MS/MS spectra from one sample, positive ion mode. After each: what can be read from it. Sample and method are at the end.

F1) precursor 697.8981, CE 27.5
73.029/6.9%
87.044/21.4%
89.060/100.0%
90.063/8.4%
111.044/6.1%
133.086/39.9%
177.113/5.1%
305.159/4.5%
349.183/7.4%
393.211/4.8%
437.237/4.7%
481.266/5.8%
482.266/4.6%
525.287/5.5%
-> Fragments with one fitting formula: 89.060 C4H9O2+, 87.044 C4H7O2+, 73.029 C3H5O2+. Often a marker: 89.060 (polyethylene glycol unit); isomers are possible. No formula scored well. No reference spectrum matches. It comes off at 76 s.

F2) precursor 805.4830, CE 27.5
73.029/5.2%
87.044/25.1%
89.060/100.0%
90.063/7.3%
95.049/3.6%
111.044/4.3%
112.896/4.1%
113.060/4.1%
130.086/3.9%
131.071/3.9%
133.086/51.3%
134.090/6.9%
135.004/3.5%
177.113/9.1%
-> Fragments with one fitting formula: 89.060 C4H9O2+, 87.044 C4H7O2+, 73.029 C3H5O2+. Often a marker: 89.060 (polyethylene glycol unit); isomers are possible. No formula scored well. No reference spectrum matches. It comes off at 78 s.

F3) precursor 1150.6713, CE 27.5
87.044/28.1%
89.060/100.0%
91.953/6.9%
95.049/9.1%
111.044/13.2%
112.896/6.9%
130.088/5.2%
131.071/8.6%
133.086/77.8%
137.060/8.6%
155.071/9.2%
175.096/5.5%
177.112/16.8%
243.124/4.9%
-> Fragments with one fitting formula: 130.088 C6H12NO2+, 89.060 C4H9O2+, 87.044 C4H7O2+. Often a marker: 89.060 (polyethylene glycol unit); isomers are possible. No formula scored well. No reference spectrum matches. It comes off at 75 s.

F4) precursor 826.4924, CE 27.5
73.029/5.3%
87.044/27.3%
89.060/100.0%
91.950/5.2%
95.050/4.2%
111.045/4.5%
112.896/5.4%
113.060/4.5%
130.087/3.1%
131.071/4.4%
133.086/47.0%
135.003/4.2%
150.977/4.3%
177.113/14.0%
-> Reads as multiply charged ion. This ion alone may not settle the call. The spectrum may be mixed. It comes off at 77 s.

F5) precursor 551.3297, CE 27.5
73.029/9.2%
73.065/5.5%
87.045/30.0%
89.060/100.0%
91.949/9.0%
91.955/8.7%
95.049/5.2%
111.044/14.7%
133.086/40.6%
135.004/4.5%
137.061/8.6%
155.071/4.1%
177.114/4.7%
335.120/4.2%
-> Fragments with one fitting formula: 89.060 C4H9O2+, 87.045 C4H7O2+, 73.029 C3H5O2+. Often a marker: 89.060 (polyethylene glycol unit); isomers are possible. No formula scored well. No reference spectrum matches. The spectrum may be mixed. It comes off at 75 s.

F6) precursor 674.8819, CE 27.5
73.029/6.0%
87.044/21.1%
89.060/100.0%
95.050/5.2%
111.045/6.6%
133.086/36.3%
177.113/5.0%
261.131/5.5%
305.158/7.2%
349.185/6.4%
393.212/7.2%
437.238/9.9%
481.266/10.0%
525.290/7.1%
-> Fragments with one fitting formula: 89.060 C4H9O2+, 87.044 C4H7O2+, 73.029 C3H5O2+. Often a marker: 89.060 (polyethylene glycol unit); isomers are possible. No formula scored well. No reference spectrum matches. It comes off at 77 s.

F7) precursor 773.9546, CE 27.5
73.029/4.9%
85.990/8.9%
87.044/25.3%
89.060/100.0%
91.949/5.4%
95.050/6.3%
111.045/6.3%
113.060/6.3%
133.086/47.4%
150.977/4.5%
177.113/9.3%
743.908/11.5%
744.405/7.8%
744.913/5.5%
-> Reads as multiply charged ion. This ion alone may not settle the call. The spectrum may be mixed. It comes off at 77 s.

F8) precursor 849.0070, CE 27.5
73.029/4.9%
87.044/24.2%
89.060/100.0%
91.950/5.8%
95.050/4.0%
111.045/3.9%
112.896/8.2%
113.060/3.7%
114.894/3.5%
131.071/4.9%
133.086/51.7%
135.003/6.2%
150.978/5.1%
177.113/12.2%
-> Fragments with one fitting formula: 89.060 C4H9O2+, 87.044 C4H7O2+. Often a marker: 89.060 (polyethylene glycol unit); isomers are possible. No formula scored well. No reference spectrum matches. The spectrum may be mixed. It comes off at 78 s.

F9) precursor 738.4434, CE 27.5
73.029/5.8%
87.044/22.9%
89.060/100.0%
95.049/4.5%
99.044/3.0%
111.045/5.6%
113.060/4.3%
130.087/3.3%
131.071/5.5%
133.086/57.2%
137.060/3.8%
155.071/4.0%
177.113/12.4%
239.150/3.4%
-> Fragments with one fitting formula: 89.060 C4H9O2+, 87.044 C4H7O2+, 73.029 C3H5O2+. Often a marker: 89.060 (polyethylene glycol unit); isomers are possible. Formula candidates: C39H64NO12+ (100% of fragment height). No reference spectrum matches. The spectrum may be mixed. It comes off at 79 s.

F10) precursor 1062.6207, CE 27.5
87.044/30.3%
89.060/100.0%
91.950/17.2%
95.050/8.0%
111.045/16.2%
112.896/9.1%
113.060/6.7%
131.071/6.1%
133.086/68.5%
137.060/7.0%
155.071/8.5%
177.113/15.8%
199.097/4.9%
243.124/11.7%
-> Fragments with one fitting formula: 89.060 C4H9O2+, 87.044 C4H7O2+. Often a marker: 89.060 (polyethylene glycol unit); isomers are possible. No formula scored well. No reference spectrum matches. It comes off at 74 s.

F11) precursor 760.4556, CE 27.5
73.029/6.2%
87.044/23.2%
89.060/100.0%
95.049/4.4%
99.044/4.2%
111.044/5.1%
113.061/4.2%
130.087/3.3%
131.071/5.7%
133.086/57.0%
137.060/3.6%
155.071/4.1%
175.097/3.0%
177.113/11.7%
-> Reads as multiply charged ion. This ion alone may not settle the call. The spectrum may be mixed. It comes off at 77 s.

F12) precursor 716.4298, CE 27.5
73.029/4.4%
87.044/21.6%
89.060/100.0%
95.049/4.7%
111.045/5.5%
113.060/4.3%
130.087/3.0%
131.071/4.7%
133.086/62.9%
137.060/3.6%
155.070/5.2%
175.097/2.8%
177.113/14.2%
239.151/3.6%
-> Fragments with one fitting formula: 89.060 C4H9O2+, 87.044 C4H7O2+. Often a marker: 89.060 (polyethylene glycol unit); isomers are possible. No formula scored well. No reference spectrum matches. The spectrum may be mixed. It comes off at 77 s.

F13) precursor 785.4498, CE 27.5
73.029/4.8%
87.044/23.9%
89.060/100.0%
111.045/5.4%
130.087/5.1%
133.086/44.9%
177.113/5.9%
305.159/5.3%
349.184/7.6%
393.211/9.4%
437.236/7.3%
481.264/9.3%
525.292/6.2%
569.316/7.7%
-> Fragments with one fitting formula: 89.060 C4H9O2+, 87.044 C4H7O2+. Often a marker: 89.060 (polyethylene glycol unit); isomers are possible. No formula scored well. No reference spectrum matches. It comes off at 82 s.

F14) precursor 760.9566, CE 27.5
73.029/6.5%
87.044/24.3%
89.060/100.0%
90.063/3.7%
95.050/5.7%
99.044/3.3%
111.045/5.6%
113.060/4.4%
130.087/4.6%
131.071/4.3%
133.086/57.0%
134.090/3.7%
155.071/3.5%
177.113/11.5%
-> Fragments with one fitting formula: 89.060 C4H9O2+, 87.044 C4H7O2+, 73.029 C3H5O2+. Often a marker: 89.060 (polyethylene glycol unit); isomers are possible. No formula scored well. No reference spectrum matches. It comes off at 79 s.

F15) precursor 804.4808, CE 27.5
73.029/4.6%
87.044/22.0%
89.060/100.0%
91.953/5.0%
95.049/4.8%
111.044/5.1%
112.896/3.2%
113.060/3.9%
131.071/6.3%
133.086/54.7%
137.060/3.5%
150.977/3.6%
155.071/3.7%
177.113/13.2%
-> Reads as multiply charged ion. This ion alone may not settle the call. The spectrum may be mixed. It comes off at 77 s.

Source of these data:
Source: Mus musculus
Mass spectrometer: Thermo Q Exactive Orbitrap
Material: blood plasma
Medium: linoleic acid-enriched diet
Treatment: dimethyl fumarate
This injection: chromatography: Reversed phase; Thermo Acclaim C30 (150 x 2.1mm,3um); sample source: Plasma; diet: LA
Data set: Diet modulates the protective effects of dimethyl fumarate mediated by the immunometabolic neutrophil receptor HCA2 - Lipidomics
